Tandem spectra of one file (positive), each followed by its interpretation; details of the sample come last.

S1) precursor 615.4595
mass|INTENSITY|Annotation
131.087|0.01|
161.865|0.01|
335.218|0.02|
337.235|0.48|C18H34NaO4+
339.251|0.11|C18H36NaO4+
615.459|1.00|C36H64NaO6+ (precursor)
ID: Best ion formula, uncertain: C36H64NaO6+. It comes off at 8.5 min.

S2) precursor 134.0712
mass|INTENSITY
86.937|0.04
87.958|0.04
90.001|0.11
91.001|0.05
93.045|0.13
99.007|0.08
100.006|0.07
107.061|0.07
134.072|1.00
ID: The ion is C7H8N3+. It comes off at 10.1 min.

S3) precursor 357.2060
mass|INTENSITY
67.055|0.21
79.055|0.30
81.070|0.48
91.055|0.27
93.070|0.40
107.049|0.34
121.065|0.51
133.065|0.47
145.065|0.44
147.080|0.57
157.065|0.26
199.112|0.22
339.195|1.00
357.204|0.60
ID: By mass alone: 157.065 C11H9O+, 147.080 C10H11O+, 133.065 C9H9O+, 121.065 C8H9O+, 107.049 C7H7O+, 93.070 C7H9+, 91.055 C7H7+, 81.070 C6H9+, 79.055 C6H7+, 67.055 C5H7+. Formula: undetermined. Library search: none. It comes off at 4.7 min.

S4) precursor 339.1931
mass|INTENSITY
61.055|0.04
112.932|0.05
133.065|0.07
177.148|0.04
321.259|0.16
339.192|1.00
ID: The ion is C20H28NaO3+. A better scan would help confirm this. It comes off at 5.7 min.

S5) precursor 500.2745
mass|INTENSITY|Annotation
67.055|0.03|
81.070|0.04|C6H9+
95.086|0.06|C7H11+
120.966|0.18|
121.102|0.03|
145.998|0.06|C2H6NNaO3P+
164.009|0.06|C2H8NNaO4P+
176.993|0.07|C3H7NaO5P+
195.003|0.15|C3H9NaO6P+
337.274|0.20|
377.265|0.05|
439.222|0.29|C21H37NaO6P+ (loss of C2H7NO)
457.233|1.00|C21H39NaO7P+ (loss of C2H5N)
500.275|0.17|C23H44NNaO7P+ (precursor)
ID: A weak lead: LPE 18:2, C23H44NO7P, [M+Na]+. It comes off at 5.9 min.

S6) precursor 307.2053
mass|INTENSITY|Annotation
81.071|0.10|C6H9+
93.071|0.10|C7H9+
95.086|0.14|C7H11+
117.070|0.12|C9H9+
121.065|0.21|C8H9O+
131.086|0.13|C10H11+
133.065|0.20|C9H9O+
147.081|0.43|C10H11O+
147.117|0.15|C11H15+
159.081|0.10|C11H11O+
161.133|0.19|C12H17+
195.102|0.22|
197.096|0.10|
307.206|1.00|C22H27O+ (precursor)
ID: Best ion formula, uncertain: C22H27O+. This ion alone may not settle the call. It comes off at 6.1 min.

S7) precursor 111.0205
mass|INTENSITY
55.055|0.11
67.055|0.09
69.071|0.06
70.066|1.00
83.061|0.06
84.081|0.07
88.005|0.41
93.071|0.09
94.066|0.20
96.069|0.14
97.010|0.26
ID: Formula: undetermined. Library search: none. It comes off at 10.5 min.

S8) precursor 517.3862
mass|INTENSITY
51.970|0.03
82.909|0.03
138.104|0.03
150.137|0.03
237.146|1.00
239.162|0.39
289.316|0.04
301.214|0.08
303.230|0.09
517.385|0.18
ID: Candidate ion formulas, none certain: C30H54NaO5+, score 0.19. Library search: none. It comes off at 8.6 min.

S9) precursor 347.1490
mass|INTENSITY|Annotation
119.086|0.13|C9H11+
165.055|0.12|C9H9O3+
177.055|0.40|C10H9O3+
195.065|0.18|C10H11O4+
219.102|0.14|C13H15O3+
241.087|0.19|C15H13O3+
241.122|0.24|C16H17O2+
269.117|0.16|C17H17O3+ (loss of C2H6O3)
283.133|0.86|C18H19O3+ (loss of CH2O2 + H2O)
287.092|0.23|C16H15O5+ (loss of C3H8O)
301.143|0.17|
311.127|0.54|
329.139|1.00|C19H21O5+ (loss of H2O)
347.150|0.41|C19H23O6+ (precursor)
ID: Likely formula C19H22O6 ([M+H]+, ion C19H23O6+). It comes off at 4.1 min.
Chance of each structure for C19H22O6 [M+H]+: CC1(C)Oc2cc(CCC(=O)O)cc(O)c2C2C=C(C(=O)O)CCC21 (0.23); C=C(C)C1CCC(C(=O)O)=CC1c1c(O)cc(CCC(=O)O)cc1O (0.14); C=C(C)C1CCC(C)=CC1c1c(O)cc(CC(=O)O)c(C(=O)O)c1O (0.07); other (0.56)

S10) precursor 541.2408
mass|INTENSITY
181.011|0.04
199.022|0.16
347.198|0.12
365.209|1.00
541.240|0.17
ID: Likely formula C28H38O9 ([M+Na]+, ion C28H38NaO9+). It comes off at 6.1 min.

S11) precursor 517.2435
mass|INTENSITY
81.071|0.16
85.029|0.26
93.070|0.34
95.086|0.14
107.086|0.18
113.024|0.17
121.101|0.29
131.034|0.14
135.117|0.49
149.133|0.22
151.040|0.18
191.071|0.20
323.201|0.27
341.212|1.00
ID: Mass differences fit C6H8O6 to 341.212. Candidate ion formulas, none certain: C28H37O9+, score 0.86. Assuming C28H37O9+: main product ions: 341.212 C22H29O3+, 323.201 C22H27O2+, 191.071 C11H11O3+, 151.040 C8H7O3+, 149.133 C11H17+, 135.117 C10H15+, 131.034 C5H7O4+, 121.101 C9H13+, 113.024 C5H5O3+, 107.086 C8H11+, 95.086 C7H11+, 93.070 C7H9+, 85.029 C4H5O2+, 81.071 C6H9+. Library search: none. It comes off at 5.1 min.

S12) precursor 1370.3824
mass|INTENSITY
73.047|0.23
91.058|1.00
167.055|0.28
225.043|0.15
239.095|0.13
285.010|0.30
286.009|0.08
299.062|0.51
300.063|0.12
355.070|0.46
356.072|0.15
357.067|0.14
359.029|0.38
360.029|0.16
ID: Likely siloxane background ion. It comes off at 9.5 min.

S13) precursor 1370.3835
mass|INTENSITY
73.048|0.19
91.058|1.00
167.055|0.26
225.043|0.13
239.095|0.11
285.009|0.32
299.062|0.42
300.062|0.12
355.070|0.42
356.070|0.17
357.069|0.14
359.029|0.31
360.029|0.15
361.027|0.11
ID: Likely siloxane background ion. It comes off at 9.8 min.

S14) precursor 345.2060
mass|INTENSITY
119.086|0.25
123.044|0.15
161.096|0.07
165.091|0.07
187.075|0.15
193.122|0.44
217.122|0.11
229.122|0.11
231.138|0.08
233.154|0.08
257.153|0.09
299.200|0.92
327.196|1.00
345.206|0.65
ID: [M+H]+ of C21H28O4; best candidate, uncertain: 11-Nor-9-carboxy-.DELTA.9-THC, CCCCCc1cc(O)c2c(c1)OC(C)(C)C1CCC(C(=O)O)=CC21. It comes off at 5.7 min.

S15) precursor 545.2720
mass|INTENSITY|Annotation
181.011|0.07|C6H6NaO5+
199.021|0.30|C6H8NaO6+
351.229|0.08|
369.240|1.00|C22H34NaO3+
545.273|0.31|C28H42NaO9+ (precursor)
ID: Likely formula C28H42O9 ([M+Na]+, ion C28H42NaO9+). It comes off at 6.7 min.

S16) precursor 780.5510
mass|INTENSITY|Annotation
57.071|0.05|C4H9+
67.055|0.07|C5H7+
69.071|0.04|
71.086|0.04|
81.070|0.10|C6H9+
83.086|0.03|
85.102|0.03|
86.097|0.44|C5H12N+
95.086|0.07|C7H11+
146.982|1.00|C2H5NaO4P+
575.501|0.04|C35H68NaO4+
597.485|0.15|
721.469|0.07|
775.413|0.03|
ID: Likely formula C42H80NO8P ([M+Na]+, ion C42H80NNaO8P+). Class: Glycerophospholipids. It comes off at 8.3 min.

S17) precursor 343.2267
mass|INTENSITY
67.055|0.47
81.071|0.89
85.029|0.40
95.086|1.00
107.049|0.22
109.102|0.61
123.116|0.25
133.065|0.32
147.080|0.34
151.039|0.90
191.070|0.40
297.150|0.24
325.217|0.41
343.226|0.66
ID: Mass differences fit H2O to 325.217. By mass alone: 147.080 C10H11O+, 109.102 C8H13+, 107.049 C7H7O+, 95.086 C7H11+, 85.029 C4H5O2+, 81.071 C6H9+. Formula: undetermined. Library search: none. It comes off at 5.2 min.

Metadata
Species: Homo sapiens
MS platform: Q Exactive
This injection: extract: methanol-water (4:1); method: C18 reverse phase, positive mode, Q Exactive; clinical group: Alzheimer's disease or chronic illness; material: blood plasma
Project: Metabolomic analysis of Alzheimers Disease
Keywords: Alzheimer's, Plasma, CSF
